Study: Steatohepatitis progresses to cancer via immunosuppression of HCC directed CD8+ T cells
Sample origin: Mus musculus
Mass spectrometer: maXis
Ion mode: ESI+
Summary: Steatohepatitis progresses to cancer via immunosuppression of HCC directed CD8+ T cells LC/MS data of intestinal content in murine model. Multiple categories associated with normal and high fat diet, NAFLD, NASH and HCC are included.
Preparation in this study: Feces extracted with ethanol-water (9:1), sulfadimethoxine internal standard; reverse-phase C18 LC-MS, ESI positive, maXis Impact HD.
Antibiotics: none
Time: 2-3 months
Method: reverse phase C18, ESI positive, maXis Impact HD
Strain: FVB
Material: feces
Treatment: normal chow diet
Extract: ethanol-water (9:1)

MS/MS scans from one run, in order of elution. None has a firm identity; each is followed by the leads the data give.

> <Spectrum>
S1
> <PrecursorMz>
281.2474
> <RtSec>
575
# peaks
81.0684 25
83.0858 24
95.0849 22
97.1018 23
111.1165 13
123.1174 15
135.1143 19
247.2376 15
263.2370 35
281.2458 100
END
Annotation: Ion formula C18H33O2+; adduct and structure open.

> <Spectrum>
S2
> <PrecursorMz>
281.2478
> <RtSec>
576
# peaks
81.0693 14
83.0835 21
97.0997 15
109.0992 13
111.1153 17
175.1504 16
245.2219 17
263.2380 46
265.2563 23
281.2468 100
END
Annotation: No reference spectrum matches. Formula: undetermined. Neutral losses: H2O to 263.2380. Fragments with one fitting formula: 81.0693 C6H9+.

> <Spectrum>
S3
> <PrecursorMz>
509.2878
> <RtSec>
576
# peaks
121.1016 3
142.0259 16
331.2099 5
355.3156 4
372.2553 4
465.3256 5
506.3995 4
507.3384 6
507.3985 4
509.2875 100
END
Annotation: Ion formula C29H42NaO6+; adduct and structure open. Another ion of the same compound would help confirm this.

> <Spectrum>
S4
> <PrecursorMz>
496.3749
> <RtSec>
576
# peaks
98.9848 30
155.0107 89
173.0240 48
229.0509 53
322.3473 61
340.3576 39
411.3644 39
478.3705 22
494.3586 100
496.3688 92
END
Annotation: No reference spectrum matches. Formula: undetermined.

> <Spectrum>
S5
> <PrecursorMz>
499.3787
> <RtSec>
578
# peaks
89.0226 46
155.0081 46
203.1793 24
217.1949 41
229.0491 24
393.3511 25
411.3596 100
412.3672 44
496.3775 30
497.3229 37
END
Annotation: Ion formula C32H51O4+; adduct and structure open. A better scan would help confirm this.

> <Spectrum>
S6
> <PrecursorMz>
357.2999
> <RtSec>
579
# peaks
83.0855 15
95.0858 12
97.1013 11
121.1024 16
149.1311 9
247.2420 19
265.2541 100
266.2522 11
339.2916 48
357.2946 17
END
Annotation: Ion formula C21H41O4+; adduct and structure open.

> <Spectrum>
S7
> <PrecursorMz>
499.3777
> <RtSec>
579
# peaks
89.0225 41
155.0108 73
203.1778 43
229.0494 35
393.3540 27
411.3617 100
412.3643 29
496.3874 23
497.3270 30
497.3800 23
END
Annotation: Tentative composition C32H51O4+.

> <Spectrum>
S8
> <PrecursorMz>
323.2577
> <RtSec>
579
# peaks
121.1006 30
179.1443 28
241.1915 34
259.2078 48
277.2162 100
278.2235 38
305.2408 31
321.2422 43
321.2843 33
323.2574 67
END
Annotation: C20H35O3+; most likely C20H34O3 as [M+H]+. No structure assigned. Much of the strong signal is not assigned to this ion.

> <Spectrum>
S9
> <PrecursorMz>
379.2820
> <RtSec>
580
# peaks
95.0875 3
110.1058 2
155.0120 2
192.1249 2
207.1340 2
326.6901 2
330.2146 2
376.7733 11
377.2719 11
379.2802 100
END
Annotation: Tentative composition C21H40NaO4+. A better scan would help confirm this.

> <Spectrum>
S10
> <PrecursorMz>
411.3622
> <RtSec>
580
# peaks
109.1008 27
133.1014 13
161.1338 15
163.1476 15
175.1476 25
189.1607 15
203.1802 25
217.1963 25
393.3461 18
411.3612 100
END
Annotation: Ion formula C29H47O+; adduct and structure open. A better scan would help confirm this.

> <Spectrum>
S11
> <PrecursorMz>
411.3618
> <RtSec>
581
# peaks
95.0857 15 = C7H11+
109.1008 15 = C8H13+
133.1006 14 = C10H13+
175.1490 16 = C13H19+
189.1632 19 = C14H21+
191.1789 13 = C14H23+
203.1769 24
217.1941 12 = C16H25+
393.3512 10 = C29H45+ (H2O lost)
411.3616 100 = C29H47O+ precursor
END
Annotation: C29H47O+; most likely C29H46O as [M+H]+. No structure assigned.
Ranked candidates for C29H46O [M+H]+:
  CC1(C)CCC2CCC3(C)C(=CCC4C5(C)CCC(=O)C(C)(C)C5CCC43C)C2C1 0.29
  CC1CCC2(C)CCC3(C)C(=CCC4C5(C)CCC(=O)C(C)C5CCC43C)C2C1C 0.03
  not listed 0.68

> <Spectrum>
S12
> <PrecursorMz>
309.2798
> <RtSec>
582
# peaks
83.0861 22 = C6H11+
97.1005 22 = C7H13+
111.1144 10
157.1229 12 = C9H17O2+
179.1782 23
193.1597 11
219.2098 15 = C16H27+ (C4H10O2 lost)
245.2257 51 = C18H29+ (C2H8O2 lost)
263.2378 59 = C18H31O+ (C2H6O lost)
309.2780 100 = C20H37O2+ precursor
END
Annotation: A weak lead: FA 18:2 ethyl ester, C20H36O2, [M+H]+.

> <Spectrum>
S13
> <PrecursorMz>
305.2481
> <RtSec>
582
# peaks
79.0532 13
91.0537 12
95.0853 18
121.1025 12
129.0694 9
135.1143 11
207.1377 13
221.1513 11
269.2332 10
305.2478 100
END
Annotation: Ion formula C20H33O2+; adduct and structure open.

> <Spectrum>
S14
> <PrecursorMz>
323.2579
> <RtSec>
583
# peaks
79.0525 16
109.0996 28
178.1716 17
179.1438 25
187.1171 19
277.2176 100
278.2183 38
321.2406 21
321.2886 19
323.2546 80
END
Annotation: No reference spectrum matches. Formula: undetermined.

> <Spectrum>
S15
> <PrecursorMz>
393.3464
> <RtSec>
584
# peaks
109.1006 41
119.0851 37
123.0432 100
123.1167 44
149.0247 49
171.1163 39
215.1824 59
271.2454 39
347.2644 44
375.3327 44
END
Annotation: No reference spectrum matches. Formula: undetermined. Fragments with one fitting formula: 171.1163 C13H15+, 123.1167 C9H15+, 119.0851 C9H11+, 109.1006 C8H13+.
